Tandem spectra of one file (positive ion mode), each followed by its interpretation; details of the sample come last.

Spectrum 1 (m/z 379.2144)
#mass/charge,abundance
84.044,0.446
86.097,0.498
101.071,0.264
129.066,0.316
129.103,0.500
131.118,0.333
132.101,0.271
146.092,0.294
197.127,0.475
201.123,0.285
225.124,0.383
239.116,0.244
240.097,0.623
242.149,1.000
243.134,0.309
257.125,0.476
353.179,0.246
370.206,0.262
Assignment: Low-mass fragments fit 101.071 C4H9N2O+, 86.097 C5H12N+. Possible markers: 86.097 (leucine or isoleucine immonium). RT = 3.0 min

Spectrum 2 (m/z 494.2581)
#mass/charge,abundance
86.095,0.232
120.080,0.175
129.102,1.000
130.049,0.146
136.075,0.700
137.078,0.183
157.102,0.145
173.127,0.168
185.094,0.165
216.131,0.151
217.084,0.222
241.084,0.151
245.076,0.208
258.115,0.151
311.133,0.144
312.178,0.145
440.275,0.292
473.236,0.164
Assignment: Low-mass fragments fit 157.102 C12H13+, 130.049 C5H8NO3+, 86.095 C5H12N+. Possible markers: 86.095 (leucine or isoleucine immonium). RT = 2.9 min

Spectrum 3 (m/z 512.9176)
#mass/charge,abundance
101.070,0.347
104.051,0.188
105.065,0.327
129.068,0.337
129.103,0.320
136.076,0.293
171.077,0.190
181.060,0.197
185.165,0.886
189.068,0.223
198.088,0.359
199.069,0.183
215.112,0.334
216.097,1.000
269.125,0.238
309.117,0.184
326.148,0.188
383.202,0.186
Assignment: Low-mass fragments fit 136.076 C8H10NO+, 105.065 C3H9N2O2+, 101.070 C4H9N2O+. Possible markers: 136.076 (tyrosine immonium). RT = 2.8 min

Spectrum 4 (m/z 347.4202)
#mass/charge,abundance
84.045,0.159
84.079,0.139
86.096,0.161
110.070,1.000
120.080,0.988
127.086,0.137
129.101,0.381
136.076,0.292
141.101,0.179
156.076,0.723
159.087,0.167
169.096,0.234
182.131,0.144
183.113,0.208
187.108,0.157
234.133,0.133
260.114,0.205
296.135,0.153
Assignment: Low-mass fragments fit 136.076 C8H10NO+, 120.080 C8H10N+, 86.096 C5H12N+, 84.045 C4H6NO+. Possible markers: 136.076 (tyrosine immonium), 120.080 (phenylalanine immonium), 86.096 (leucine or isoleucine immonium). RT = 2.9 min

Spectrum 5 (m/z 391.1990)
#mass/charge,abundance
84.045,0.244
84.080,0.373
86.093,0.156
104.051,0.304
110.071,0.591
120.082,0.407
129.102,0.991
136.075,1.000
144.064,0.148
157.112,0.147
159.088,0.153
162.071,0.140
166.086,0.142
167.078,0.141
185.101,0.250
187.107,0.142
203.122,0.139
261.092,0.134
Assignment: Low-mass fragments fit 84.080 C5H10N+, 84.045 C4H6NO+. Possible markers: 84.080 (lysine or pipecolate immonium), 84.045 (glutamate or glutamine fragment). RT = 3.0 min

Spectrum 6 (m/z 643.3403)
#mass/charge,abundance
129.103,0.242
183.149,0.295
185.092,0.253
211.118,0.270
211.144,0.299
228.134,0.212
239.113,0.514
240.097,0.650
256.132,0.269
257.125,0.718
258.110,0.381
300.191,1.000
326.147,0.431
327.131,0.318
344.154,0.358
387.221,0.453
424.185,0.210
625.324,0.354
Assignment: No confident match or formula. RT = 3.0 min

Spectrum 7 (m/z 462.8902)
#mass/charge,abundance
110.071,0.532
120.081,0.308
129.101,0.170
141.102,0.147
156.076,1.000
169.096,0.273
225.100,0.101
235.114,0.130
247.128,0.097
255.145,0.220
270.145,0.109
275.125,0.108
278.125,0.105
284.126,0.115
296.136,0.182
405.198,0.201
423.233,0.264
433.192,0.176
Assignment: Low-mass fragments fit 120.081 C8H10N+. Possible markers: 120.081 (phenylalanine immonium). RT = 2.9 min

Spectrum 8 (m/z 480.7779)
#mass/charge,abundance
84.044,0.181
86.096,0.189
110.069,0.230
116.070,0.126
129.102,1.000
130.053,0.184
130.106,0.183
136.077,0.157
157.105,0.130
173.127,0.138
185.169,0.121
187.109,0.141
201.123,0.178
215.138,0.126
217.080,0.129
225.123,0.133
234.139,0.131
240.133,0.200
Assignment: Low-mass fragments fit 116.070 C5H10NO2+, 86.096 C5H12N+, 84.044 C4H6NO+. Possible markers: 86.096 (leucine or isoleucine immonium), 84.044 (glutamate or glutamine fragment). RT = 2.8 min

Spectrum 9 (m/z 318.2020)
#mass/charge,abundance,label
84.080,0.134,C5H10N+
103.052,0.163,
110.069,0.383,
118.065,0.237,C8H8N+
120.082,0.177,C8H10N+
123.055,0.140,C6H7N2O+
129.101,0.219,
130.065,0.440,C9H8N+
132.079,0.357,
136.077,0.184,
144.082,0.345,C10H10N+
146.058,0.792,
156.080,0.122,C11H10N+
159.093,0.255,
159.112,0.215,C7H15N2O2+
169.078,0.143,
170.061,0.352,
188.070,1.000,
Assignment: Likely formula C14H27N3O5 ([M+H]+, ion C14H28N3O5+). This scan alone may not settle the call. RT = 2.9 min

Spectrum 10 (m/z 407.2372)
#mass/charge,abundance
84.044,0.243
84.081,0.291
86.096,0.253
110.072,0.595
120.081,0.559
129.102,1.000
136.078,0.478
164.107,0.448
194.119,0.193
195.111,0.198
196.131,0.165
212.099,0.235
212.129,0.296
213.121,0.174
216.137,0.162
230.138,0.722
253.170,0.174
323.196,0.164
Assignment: Low-mass fragments fit 164.107 C10H14NO+, 120.081 C8H10N+, 86.096 C5H12N+, 84.081 C5H10N+, 84.044 C4H6NO+. Possible markers: 120.081 (phenylalanine immonium), 86.096 (leucine or isoleucine immonium), 84.081 (lysine or pipecolate immonium). Formula candidates: C18H35N2O8+ (score 0.18, explains 82%). RT = 3.0 min

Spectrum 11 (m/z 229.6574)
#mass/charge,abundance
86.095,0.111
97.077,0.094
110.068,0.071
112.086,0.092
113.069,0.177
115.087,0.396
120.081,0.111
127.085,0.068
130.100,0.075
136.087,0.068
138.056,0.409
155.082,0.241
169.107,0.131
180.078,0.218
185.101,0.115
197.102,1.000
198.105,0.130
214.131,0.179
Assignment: Not annotated. RT = 3.0 min

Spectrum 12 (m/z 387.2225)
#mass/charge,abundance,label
84.045,0.164,C4H6NO+
84.081,0.411,C5H10N+
110.071,0.640,C5H8N3+
115.088,0.241,
120.079,0.324,C8H10N+
129.102,0.543,
136.075,0.434,C8H10NO+
141.101,0.813,C7H13N2O+
157.097,1.000,C7H13N2O2+
158.099,0.145,
169.096,0.343,C8H13N2O2+
183.146,0.474,
184.153,0.198,
185.093,0.635,C8H13N2O3+
186.118,0.176,
203.138,0.168,C9H19N2O3+
254.155,0.163,
300.192,0.180,
Assignment: Best ion formula, uncertain: C17H31N4O6+. RT = 2.8 min.
Structure candidates for C17H30N4O6 [M+H]+, most likely first: 10% CC(C)CC(NC(=O)C(CO)NC(=O)C1CCCN1C(=O)C(C)N)C(=O)O; 4% CCC(C)C(NC(=O)C(C)NC(=O)C1CCCN1C(=O)C(N)CO)C(=O)O (in silico); 3% CC(C)CC(NC(=O)C(C)NC(=O)C1CCCN1C(=O)C(N)CO)C(=O)O (in silico); 83% other

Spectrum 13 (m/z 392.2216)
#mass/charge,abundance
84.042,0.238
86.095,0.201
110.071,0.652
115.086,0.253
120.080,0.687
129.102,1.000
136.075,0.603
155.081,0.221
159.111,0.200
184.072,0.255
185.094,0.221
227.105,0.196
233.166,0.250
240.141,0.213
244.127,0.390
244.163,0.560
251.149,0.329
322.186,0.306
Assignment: Low-mass fragments fit 120.080 C8H10N+, 115.086 C5H11N2O+. Possible markers: 120.080 (phenylalanine immonium). RT = 2.8 min

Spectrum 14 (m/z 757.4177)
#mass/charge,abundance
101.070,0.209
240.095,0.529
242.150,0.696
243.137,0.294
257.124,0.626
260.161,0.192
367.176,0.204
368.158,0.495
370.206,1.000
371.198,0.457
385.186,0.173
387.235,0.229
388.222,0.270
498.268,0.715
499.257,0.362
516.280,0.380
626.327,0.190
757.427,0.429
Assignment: Low-mass fragments fit 101.070 C4H9N2O+. RT = 3.0 min

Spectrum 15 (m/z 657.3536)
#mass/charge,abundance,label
141.103,0.085,C7H13N2O+
157.133,0.135,C8H17N2O+
169.096,0.201,C8H13N2O2+
169.132,0.087,C9H17N2O+
185.127,0.308,C9H17N2O2+
197.127,0.163,C10H17N2O2+
212.103,0.100,C9H14N3O3+
216.097,0.171,C8H14N3O4+
242.148,0.085,C11H20N3O3+
258.142,1.000,
259.146,0.124,
268.163,0.153,
286.142,0.133,
286.174,0.389,
338.138,0.094,
372.184,0.126,
373.196,0.081,
657.347,0.133,
Assignment: Likely formula C28H48N8O10 ([M+H]+, ion C28H49N8O10+). This scan alone may not settle the call. RT = 2.9 min

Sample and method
Organism or sample type: Mus musculus
Instrument: maXis
Study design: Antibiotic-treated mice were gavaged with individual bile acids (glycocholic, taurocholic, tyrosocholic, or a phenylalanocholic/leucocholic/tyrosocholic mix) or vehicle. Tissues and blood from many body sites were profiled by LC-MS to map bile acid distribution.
Health: healthy
Treatment: gavage of Taurocholic acid
Extract: methanol-water (7:3)
Material: stomach
Background: antibiotic treated (ampicillin, vancomycin, neomycin, metronidazole)
Method: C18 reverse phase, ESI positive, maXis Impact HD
Study: Antibiotic Mice All Tissue
Keywords: Antibiotics, Bile Acids, Mice tissue
